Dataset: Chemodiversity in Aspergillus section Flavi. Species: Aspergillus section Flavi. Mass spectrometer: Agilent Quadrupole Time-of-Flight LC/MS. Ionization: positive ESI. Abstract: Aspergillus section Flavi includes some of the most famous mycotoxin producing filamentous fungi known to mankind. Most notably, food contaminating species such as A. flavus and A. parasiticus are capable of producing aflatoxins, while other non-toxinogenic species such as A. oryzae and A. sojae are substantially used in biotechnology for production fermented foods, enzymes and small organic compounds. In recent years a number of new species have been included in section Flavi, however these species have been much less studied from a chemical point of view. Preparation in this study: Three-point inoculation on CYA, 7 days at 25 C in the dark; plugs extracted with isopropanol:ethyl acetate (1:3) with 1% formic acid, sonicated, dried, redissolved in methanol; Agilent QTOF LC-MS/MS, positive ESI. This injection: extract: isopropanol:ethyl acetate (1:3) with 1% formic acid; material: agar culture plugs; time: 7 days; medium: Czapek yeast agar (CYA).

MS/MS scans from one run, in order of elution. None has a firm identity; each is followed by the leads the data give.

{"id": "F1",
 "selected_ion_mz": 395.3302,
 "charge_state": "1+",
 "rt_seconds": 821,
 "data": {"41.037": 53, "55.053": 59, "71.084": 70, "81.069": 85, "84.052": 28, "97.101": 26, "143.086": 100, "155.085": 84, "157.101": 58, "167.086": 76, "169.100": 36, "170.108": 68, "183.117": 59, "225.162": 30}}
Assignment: Assigned ions: 167.086 C13H11+, 155.085 C12H11+, 143.086 C11H11+, 81.069 C6H9+. Best ion formula, uncertain: C28H43O+.
Candidates for C28H42O [M+H]+, with the chance of each: Cc1c2c(cc3c1CCC1(C)C3CCC1C(C)C=CC(C)C(C)C)CC(O)CC2 0.20 | Cc1cc2c(c3c1CC(O)CC3)CCC1(C)C2CCC1C(C)C=CC(C)C(C)C 0.12 | CC(C)C(C)C=CC(C)C1CCC2C3=CC=C4CC(O)C=CC4(C)C3CCC21C 0.09 | Cc1c2c(cc3c1CCC1(C)C3CCC1C(C)C=CC(C)C(C)C)CCC(O)C2 0.07 | other 0.52

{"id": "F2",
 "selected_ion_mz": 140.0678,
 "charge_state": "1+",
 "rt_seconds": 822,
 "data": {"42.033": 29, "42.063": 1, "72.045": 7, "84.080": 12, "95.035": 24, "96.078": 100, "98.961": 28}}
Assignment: Losses from the precursor: CO2 to 96.078. Ion C5H11NNaO2+, likely [M+Na]+ of C5H11NO2; structure open. This scan alone may not settle the call.

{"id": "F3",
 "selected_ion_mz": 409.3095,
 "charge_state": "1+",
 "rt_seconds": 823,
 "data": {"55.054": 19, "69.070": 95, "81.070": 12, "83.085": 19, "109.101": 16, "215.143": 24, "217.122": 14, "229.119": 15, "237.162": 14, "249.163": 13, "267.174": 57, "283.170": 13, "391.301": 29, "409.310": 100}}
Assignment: Fragment formulas: 267.174 C19H23O+, 215.143 C15H19O+, 69.070 C5H9+. Best ion formula, uncertain: C28H41O2+.

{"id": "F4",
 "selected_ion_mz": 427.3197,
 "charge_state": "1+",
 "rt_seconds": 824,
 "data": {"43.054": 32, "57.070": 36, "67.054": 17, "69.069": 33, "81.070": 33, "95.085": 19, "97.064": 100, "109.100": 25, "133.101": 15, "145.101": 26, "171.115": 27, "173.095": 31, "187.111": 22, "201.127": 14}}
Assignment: Assigned ions: 97.064 C6H9O+, 81.070 C6H9+, 57.070 C4H9+. Best ion formula, uncertain: C28H43O3+.

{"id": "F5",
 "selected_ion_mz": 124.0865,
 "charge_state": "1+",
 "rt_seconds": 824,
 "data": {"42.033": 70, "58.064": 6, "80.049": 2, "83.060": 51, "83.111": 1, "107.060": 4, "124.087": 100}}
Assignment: Fragments: 83.060 C4H7N2+, 58.064 C3H8N+. The ion is C6H10N3+.

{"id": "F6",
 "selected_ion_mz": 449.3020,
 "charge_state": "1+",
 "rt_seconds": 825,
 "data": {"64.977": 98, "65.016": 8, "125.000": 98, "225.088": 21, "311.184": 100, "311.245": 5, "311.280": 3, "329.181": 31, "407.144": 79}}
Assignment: Best ion formula, uncertain: C28H42NaO3+. This ion alone may not settle the call. Much of the strong signal is not assigned to this ion.

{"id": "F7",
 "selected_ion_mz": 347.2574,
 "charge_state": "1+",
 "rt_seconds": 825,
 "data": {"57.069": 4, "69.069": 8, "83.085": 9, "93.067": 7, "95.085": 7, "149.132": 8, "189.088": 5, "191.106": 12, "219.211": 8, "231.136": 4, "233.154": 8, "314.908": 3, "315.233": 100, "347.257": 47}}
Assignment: Fragments: 191.106 C12H15O2+, 83.085 C6H11+. The ion is C22H35O3+.

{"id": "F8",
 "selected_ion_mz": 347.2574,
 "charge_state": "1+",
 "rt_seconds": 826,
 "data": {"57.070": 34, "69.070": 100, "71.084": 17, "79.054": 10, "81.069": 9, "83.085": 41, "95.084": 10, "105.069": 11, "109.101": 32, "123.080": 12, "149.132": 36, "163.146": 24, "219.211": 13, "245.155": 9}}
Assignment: The ion is C22H35O3+. This scan alone may not settle the call.

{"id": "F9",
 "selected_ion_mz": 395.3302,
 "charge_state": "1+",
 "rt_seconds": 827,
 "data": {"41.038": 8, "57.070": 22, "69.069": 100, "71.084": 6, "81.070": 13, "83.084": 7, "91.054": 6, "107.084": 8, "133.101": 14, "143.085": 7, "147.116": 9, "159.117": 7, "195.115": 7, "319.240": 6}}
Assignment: Fragment formulas: 69.069 C5H9+, 57.070 C4H9+. Ion C28H43O+, likely [M+H]+ of C28H42O; structure open.
Candidates, with the chance of each: CC(C)C(C)C=CC(C)C1CC=C2C3=C(CCC21C)C1(C)CCC(O)CC1=CC3 as [M+H]+ 0.30 | Cc1c2c(cc3c1CCC1(C)C3CCC1C(C)C=CC(C)C(C)C)CC(O)CC2 as [M+H]+ 0.08 | Cerevisterol, CC(C)C(C)C=CC(C)C1CCC2C3=CC(O)C4(O)CC(O)CCC4(C)C3CCC21C as [M+H-2H2O]+ 0.05 | other 0.57

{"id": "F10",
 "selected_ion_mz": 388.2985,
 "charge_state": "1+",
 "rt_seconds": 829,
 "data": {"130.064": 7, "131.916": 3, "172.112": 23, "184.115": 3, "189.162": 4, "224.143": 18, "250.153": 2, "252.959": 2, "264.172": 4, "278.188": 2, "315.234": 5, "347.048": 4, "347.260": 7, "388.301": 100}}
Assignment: The ion is C28H38N+. This scan alone may not settle the call.

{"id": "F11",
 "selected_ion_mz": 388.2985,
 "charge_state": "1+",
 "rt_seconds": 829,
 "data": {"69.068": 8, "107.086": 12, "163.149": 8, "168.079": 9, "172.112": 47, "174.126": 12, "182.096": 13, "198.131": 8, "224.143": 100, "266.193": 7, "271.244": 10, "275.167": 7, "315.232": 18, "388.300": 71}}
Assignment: The ion is C28H38N+. This scan alone may not settle the call.

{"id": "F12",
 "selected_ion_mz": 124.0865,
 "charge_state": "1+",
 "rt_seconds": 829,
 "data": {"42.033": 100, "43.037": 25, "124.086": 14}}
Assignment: The ion is C6H10N3+. This scan alone may not settle the call.

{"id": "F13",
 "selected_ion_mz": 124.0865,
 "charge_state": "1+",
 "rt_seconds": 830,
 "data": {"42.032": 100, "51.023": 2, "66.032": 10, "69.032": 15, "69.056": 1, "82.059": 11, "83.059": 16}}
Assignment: The ion is C6H10N3+. This scan alone may not settle the call. Much of the strong signal is not assigned to this ion.

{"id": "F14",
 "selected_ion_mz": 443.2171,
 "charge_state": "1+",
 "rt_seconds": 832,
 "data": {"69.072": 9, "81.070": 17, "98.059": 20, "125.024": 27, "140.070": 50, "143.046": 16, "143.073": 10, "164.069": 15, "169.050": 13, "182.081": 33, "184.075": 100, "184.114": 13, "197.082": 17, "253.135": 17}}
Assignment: Small ions: 140.070 C7H10NO2+, 81.070 C6H9+.

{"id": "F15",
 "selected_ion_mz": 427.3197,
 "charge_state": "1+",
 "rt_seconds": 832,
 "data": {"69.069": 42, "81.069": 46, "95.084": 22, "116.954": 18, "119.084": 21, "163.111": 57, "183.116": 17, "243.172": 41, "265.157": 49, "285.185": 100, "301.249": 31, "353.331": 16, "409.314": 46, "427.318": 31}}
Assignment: The ion is C28H43O3+.

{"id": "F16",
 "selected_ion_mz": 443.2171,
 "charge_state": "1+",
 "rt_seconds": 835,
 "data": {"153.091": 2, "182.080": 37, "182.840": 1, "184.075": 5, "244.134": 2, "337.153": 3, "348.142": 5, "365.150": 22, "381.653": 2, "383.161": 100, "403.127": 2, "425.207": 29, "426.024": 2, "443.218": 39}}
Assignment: Losses from the precursor: H2O to 425.207. Peaks explained: 425.207 C24H29N2O5+, 365.150 C21H21N2O4+, 184.075 C12H10NO+, 182.080 C9H12NO3+. The ion is C24H31N2O6+.

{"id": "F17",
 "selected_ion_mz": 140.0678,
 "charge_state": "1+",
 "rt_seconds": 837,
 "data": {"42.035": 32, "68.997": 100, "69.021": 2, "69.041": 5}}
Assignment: Best ion formula, uncertain: C5H11NNaO2+. This scan alone may not settle the call.

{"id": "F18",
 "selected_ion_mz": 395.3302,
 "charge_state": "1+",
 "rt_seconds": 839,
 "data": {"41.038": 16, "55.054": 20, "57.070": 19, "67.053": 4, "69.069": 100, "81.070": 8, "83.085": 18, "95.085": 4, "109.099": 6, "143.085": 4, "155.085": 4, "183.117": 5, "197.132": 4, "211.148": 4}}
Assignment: Assigned ions: 83.085 C6H11+, 81.070 C6H9+, 69.069 C5H9+, 57.070 C4H9+, 55.054 C4H7+, 41.038 C3H5+. Ion C28H43O+, likely [M+H]+ of C28H42O; structure open.
Candidates, with the chance of each: CC(C)C(C)C=CC(C)C1CC=C2C3=C(CCC21C)C1(C)CCC(O)CC1=CC3 as [M+H]+ 0.30 | Cc1c2c(cc3c1CCC1(C)C3CCC1C(C)C=CC(C)C(C)C)CC(O)CC2 as [M+H]+ 0.08 | Cerevisterol, CC(C)C(C)C=CC(C)C1CCC2C3=CC(O)C4(O)CC(O)CCC4(C)C3CCC21C as [M+H-2H2O]+ 0.05 | other 0.57

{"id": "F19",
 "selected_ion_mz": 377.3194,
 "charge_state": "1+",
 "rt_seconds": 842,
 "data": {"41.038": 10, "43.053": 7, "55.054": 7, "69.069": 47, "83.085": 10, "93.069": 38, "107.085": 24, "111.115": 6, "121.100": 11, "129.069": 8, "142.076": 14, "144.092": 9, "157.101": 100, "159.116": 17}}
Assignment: Best ion formula, uncertain: C28H41+. This scan alone may not settle the call.

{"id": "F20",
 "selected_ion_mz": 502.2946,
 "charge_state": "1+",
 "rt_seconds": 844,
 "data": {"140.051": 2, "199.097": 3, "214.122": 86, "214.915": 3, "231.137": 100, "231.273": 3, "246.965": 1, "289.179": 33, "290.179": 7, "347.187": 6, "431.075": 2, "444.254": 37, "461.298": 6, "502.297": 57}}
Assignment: Main product ions: 289.179 C18H25O3+, 231.137 C15H19O2+, 214.122 C14H16NO+. Best ion formula, uncertain: C32H40NO4+. Class: Naphthopyrans.

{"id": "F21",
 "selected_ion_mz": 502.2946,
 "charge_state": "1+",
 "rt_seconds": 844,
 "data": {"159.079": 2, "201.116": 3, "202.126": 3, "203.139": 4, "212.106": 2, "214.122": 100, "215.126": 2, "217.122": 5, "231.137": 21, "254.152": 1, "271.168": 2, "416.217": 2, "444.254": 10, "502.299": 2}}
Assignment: Fragments: 444.254 C29H34NO3+, 231.137 C15H19O2+, 217.122 C14H17O2+, 214.122 C14H16NO+. Best ion formula, uncertain: C32H40NO4+.

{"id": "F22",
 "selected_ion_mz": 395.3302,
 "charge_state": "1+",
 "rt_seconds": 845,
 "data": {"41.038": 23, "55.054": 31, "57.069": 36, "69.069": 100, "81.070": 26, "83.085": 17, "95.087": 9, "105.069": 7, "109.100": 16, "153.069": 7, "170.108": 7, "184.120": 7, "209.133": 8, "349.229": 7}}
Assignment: Assigned ions: 69.069 C5H9+, 57.069 C4H9+, 55.054 C4H7+. Ion C28H43O+, likely [M+H]+ of C28H42O; structure open.
Candidates, with the chance of each: CC(C)C(C)C=CC(C)C1CC=C2C3=C(CCC21C)C1(C)CCC(O)CC1=CC3 as [M+H]+ 0.30 | Cc1c2c(cc3c1CCC1(C)C3CCC1C(C)C=CC(C)C(C)C)CC(O)CC2 as [M+H]+ 0.08 | Cerevisterol, CC(C)C(C)C=CC(C)C1CCC2C3=CC(O)C4(O)CC(O)CCC4(C)C3CCC21C as [M+H-2H2O]+ 0.05 | other 0.57

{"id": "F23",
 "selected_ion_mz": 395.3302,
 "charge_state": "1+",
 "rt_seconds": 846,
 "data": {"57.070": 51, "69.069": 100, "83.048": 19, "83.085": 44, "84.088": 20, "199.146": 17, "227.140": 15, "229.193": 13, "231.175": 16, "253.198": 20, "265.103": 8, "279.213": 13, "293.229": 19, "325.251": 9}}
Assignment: Fragments: 83.085 C6H11+, 69.069 C5H9+, 57.070 C4H9+. Best ion formula, uncertain: C28H43O+.
Candidates for C28H46O3 [M+H-2H2O]+, with the chance of each: Cerevisterol, CC(C)C(C)C=CC(C)C1CCC2C3=CC(O)C4(O)CC(O)CCC4(C)C3CCC21C 0.30 | other 0.70

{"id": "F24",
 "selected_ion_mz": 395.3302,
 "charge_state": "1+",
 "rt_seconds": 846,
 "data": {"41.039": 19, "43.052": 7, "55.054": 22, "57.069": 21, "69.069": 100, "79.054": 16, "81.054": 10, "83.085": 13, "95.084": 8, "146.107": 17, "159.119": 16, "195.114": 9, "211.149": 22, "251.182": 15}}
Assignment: The ion is C28H43O+. This scan alone may not settle the call.
Candidates, with the chance of each: Cerevisterol, CC(C)C(C)C=CC(C)C1CCC2C3=CC(O)C4(O)CC(O)CCC4(C)C3CCC21C as [M+H-2H2O]+ 0.30 | dehydroergosterol, CC(C)C(C)C=CC(C)C1CCC2C3=CC=C4CC(O)CCC4(C)C3=CCC21C as [M+H]+ 0.15 | CC(C)C(C)C=CC(C)C1C(O)CC2C3=CC=C4CC(O)CCC4(C)C3CCC21C as [M+H-H2O]+ 0.07 | 5,6-Epoxyergosterol, CC(C)C(C)C=CC(C)C1CCC2C3=CC4OC45CC(O)CCC5(C)C3CCC21C as [M+H-H2O]+ 0.05 | other 0.43

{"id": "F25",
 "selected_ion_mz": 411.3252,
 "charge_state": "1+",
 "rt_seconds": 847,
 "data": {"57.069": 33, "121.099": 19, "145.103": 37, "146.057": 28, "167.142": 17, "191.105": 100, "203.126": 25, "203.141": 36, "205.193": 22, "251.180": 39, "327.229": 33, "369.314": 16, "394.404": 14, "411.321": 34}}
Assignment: Losses from the precursor: C2H2O to 369.314. Ion C28H43O2+, likely [M+H]+ of C28H42O2; structure open.

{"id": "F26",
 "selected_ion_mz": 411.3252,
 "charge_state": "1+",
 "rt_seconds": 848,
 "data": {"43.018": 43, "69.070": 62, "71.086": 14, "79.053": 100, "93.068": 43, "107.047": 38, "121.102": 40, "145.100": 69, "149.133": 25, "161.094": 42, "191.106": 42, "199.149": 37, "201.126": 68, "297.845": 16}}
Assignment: Assigned ions: 201.126 C14H17O+, 145.100 C11H13+, 69.070 C5H9+, 43.018 C2H3O+. Best ion formula, uncertain: C28H43O2+.

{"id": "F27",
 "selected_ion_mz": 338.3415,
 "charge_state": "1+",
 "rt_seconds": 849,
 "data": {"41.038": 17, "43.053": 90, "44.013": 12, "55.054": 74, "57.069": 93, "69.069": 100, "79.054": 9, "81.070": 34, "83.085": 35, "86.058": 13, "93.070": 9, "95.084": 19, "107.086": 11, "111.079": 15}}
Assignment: Main product ions: 83.085 C6H11+, 81.070 C6H9+, 69.069 C5H9+, 57.069 C4H9+, 55.054 C4H7+, 43.053 C3H7+. Ion C22H44NO+, likely [M+H]+ of C22H43NO; structure open.

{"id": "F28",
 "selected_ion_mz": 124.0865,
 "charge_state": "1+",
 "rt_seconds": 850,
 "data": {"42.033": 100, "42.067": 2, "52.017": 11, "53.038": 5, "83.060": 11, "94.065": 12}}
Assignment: Assigned ions: 83.060 C4H7N2+, 53.038 C4H5+, 52.017 C3H2N+, 42.033 C2H4N+. [M+H]+ of C6H9N3; best candidate, uncertain: 3,3'-Iminobispropanenitrile, N#CCCNCCC#N.
Candidates for C6H9N3 [M+H]+, with the chance of each: 3,3'-Iminobispropanenitrile, N#CCCNCCC#N 0.66 | 2,5-dimethylpyrimidin-4-amine, Cc1ncc(C)c(N)n1 0.04 | other 0.30

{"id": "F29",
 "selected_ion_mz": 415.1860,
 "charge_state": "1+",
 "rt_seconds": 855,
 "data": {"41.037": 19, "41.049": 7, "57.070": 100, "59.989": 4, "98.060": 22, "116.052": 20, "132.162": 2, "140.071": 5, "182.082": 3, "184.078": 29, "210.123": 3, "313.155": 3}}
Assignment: Main product ions: 98.060 C5H8NO+, 57.070 C4H9+. Best ion formula, uncertain: C22H27N2O6+.
